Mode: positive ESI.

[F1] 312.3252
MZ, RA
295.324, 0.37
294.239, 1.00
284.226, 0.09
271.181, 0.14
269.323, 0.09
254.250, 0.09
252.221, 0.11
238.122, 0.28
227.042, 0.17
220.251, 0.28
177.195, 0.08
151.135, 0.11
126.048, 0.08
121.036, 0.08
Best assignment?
Ion formula probably C20H42NO+. Much of the strong signal is not assigned to this ion. Retention 42.0 min.

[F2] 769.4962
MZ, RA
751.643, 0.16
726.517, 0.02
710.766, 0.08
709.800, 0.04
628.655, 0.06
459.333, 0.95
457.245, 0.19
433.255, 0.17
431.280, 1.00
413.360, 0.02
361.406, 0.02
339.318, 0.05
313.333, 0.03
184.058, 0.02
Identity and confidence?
Ion formula probably C40H75NaO10P+. This ion alone may not settle the call. Retention 42.4 min.

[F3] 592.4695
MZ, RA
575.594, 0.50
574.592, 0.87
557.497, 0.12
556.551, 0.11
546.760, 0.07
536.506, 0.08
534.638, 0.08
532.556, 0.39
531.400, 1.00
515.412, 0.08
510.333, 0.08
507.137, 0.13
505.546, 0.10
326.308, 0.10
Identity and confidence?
Ion formula probably C32H67NO6P+. A better scan would help confirm this. Much of the strong signal is not assigned to this ion. Retention 41.8 min.

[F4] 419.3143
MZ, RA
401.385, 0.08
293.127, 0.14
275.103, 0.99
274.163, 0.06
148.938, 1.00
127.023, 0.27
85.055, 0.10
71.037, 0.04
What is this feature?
The ion is C26H43O4+. A better scan would help confirm this. Much of the strong signal is not assigned to this ion. Retention 41.8 min.

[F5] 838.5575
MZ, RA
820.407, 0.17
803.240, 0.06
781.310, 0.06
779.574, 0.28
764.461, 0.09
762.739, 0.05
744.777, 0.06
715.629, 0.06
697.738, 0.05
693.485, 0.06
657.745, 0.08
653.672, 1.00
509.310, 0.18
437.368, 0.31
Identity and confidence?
Ion formula probably C46H81NO10P+. This ion alone may not settle the call. Retention 42.3 min.

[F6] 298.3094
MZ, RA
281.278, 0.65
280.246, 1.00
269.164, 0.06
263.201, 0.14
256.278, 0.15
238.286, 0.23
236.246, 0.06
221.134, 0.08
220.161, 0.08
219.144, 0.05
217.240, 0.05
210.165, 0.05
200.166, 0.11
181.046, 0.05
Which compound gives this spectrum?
Ion formula probably C19H40NO+. Much of the strong signal is not assigned to this ion. Retention 42.0 min.

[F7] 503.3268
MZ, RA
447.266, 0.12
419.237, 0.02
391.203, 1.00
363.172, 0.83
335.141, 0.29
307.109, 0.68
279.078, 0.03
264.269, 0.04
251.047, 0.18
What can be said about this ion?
[M+H]+ of C30H47O4P; best candidate, uncertain: bis(2,4-ditert-butylphenyl) ethyl phosphate, CCOP(=O)(Oc1ccc(C(C)(C)C)cc1C(C)(C)C)Oc1ccc(C(C)(C)C)cc1C(C)(C)C. Likely class: Organic phosphoric acids and derivatives. Retention 41.4 min.
Candidates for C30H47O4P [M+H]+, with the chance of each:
bis(2,4-ditert-butylphenyl) ethyl phosphate, CCOP(=O)(Oc1ccc(C(C)(C)C)cc1C(C)(C)C)Oc1ccc(C(C)(C)C)cc1C(C)(C)C, p=0.65
not listed, p=0.35
Annotated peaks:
251.047 = C12H12O4P+
307.109 = C16H20O4P+
335.141 = C18H24O4P+
363.172 = C20H28O4P+
391.203 = C22H32O4P+
447.266 = C26H40O4P+ (loss of C4H8)

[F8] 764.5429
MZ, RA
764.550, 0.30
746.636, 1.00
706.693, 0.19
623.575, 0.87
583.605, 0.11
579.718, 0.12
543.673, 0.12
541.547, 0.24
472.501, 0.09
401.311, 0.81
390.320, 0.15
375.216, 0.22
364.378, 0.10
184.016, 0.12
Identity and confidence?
Ion formula probably C40H79NO10P+. A better scan would help confirm this. Retention 42.2 min.

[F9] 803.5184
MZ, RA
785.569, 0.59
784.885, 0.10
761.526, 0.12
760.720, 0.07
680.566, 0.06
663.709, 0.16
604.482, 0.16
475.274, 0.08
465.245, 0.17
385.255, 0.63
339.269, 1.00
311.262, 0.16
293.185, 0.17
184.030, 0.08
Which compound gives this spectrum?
Ion formula probably C46H76O9P+. A better scan would help confirm this. Retention 42.6 min.

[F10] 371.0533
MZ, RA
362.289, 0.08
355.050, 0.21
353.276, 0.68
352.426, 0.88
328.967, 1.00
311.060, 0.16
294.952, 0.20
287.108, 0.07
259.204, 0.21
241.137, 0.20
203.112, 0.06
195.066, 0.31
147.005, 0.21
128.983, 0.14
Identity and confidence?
Reads as metal adduct ion. A better scan would help confirm this. Retention 41.9 min.

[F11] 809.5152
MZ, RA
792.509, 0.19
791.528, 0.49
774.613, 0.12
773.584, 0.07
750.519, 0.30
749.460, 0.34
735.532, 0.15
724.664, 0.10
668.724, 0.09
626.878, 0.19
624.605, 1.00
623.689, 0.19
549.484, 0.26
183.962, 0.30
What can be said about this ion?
Ion formula probably C41H78O13P+. This ion alone may not settle the call. Retention 42.5 min.

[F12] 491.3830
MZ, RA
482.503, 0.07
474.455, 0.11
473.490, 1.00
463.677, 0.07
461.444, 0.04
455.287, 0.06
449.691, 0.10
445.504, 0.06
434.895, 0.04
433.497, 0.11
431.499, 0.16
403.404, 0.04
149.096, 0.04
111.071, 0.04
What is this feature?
Ion formula probably C29H51N2O4+. A better scan would help confirm this. Much of the strong signal is not assigned to this ion. Retention 42.2 min.

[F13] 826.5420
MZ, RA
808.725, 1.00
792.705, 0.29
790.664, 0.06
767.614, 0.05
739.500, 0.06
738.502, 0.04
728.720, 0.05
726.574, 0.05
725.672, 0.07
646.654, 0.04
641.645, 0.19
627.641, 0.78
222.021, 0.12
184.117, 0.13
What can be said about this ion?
Ion formula probably C48H76NO10+. This ion alone may not settle the call. Much of the strong signal is not assigned to this ion. Retention 42.4 min.

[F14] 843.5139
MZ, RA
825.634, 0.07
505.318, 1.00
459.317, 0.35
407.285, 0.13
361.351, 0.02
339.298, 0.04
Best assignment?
Ion formula probably C46H77NaO10P+. Retention 41.5 min.
Annotated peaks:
505.318 = C29H45O7+

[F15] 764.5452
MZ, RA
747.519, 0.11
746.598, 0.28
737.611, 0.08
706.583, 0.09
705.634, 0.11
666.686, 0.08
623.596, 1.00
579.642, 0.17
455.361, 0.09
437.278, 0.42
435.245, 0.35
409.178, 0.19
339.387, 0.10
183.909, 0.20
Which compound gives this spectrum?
Ion formula probably C40H79NO10P+. A better scan would help confirm this. Much of the strong signal is not assigned to this ion. Retention 41.3 min.

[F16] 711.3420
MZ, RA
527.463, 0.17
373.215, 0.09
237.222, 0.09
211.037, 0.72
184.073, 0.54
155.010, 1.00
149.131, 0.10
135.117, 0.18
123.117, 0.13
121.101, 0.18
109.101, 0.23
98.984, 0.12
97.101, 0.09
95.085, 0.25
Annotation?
Low-mass fragments fit 135.117 C10H15+, 123.117 C9H15+, 121.101 C9H13+, 109.101 C8H13+, 97.101 C7H13+, 95.085 C7H11+. Formula: undetermined. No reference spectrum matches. Retention 42.1 min.

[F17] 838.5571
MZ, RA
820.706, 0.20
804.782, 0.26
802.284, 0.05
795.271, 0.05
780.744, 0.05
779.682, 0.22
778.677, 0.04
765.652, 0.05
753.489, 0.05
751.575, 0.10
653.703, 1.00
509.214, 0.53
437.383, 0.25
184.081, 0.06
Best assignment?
Ion formula probably C46H81NO10P+. Much of the strong signal is not assigned to this ion. Retention 41.4 min.

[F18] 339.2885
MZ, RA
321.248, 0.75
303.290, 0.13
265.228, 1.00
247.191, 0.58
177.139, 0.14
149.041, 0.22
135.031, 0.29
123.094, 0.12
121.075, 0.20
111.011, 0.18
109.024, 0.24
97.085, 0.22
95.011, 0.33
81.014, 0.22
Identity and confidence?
The ion is C21H39O3+. A better scan would help confirm this. Much of the strong signal is not assigned to this ion. Retention 42.2 min.

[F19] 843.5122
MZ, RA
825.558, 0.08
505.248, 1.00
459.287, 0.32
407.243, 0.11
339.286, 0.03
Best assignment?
Ion formula probably C46H77NaO10P+. A better scan would help confirm this. Much of the strong signal is not assigned to this ion. Retention 42.5 min.

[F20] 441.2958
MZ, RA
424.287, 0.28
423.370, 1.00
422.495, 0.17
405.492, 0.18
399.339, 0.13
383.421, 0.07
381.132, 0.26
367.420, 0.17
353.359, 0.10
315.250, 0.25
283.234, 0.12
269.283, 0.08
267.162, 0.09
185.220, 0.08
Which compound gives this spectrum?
Ion formula probably C26H42NaO4+. A better scan would help confirm this. Retention 42.4 min.

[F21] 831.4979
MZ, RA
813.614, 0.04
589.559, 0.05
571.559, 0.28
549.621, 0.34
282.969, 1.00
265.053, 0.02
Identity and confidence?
Likely the lipid PI 32:1 (C41H77O13P, [M+Na]+). A better scan would help confirm this. Retention 42.5 min.

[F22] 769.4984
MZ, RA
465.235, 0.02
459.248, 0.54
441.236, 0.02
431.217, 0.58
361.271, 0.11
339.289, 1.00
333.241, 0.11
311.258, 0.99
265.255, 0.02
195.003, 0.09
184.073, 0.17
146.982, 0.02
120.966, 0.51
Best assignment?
Ion formula probably C40H75NaO10P+. Likely class: Glycerophospholipids. Retention 41.4 min.
Annotated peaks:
184.073 = C9H12O4+•
195.003 = C3H9NaO6P+
311.258 = C19H35O3+
339.289 = C21H39O3+
361.271 = C21H38NaO3+
431.217 = C19H37NaO7P+
459.248 = C21H41NaO7P+

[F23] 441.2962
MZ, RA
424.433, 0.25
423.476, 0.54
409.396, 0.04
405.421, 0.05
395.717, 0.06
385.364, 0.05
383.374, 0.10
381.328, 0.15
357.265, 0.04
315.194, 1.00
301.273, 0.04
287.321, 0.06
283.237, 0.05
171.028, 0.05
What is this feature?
Ion formula probably C26H42NaO4+. A better scan would help confirm this. Retention 41.3 min.

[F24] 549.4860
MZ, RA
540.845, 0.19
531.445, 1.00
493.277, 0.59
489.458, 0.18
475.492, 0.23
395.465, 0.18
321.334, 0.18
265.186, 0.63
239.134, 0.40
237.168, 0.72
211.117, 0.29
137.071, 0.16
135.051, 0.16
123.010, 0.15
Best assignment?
The ion is C35H65O4+. A better scan would help confirm this. Much of the strong signal is not assigned to this ion. Retention 42.3 min.

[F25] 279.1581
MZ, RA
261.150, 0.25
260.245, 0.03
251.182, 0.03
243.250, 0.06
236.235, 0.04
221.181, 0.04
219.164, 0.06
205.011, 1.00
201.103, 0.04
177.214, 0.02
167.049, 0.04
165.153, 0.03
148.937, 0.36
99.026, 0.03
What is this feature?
Ion formula probably C16H23O4+. Much of the strong signal is not assigned to this ion. Retention 42.1 min.

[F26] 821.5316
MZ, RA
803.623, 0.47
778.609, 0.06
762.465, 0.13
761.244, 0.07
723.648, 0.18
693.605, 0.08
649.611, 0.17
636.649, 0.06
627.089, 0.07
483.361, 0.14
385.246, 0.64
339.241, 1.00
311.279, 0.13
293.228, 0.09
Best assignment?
Ion formula probably C46H78O10P+. A better scan would help confirm this. Retention 41.8 min.

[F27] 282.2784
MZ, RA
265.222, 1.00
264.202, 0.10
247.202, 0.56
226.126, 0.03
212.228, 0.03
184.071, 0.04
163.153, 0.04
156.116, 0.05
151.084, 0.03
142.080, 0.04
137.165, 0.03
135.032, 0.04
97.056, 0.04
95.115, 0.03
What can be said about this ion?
Ion formula probably C18H36NO+. Much of the strong signal is not assigned to this ion. Retention 41.7 min.

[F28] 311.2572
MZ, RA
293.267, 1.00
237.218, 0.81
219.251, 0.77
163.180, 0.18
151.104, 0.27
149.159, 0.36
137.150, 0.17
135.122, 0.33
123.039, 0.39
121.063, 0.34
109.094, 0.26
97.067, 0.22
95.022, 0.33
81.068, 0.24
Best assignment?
Ion formula probably C19H35O3+. A better scan would help confirm this. Much of the strong signal is not assigned to this ion. Retention 42.1 min.

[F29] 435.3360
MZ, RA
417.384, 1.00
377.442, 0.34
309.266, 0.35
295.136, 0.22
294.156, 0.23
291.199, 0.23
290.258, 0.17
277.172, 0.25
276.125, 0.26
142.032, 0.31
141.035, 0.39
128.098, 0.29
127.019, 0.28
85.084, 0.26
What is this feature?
Formula: undetermined. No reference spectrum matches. Retention 41.3 min.

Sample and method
Organism or sample type: Homo sapiens
MS platform: LTQ Orbitrap Velos
Time: 0 hours
Material: Calu-3 2B4 cells
Method: lipidomics, positive mode
Treatment: MERS-CoV delta4b mutant infection
Project: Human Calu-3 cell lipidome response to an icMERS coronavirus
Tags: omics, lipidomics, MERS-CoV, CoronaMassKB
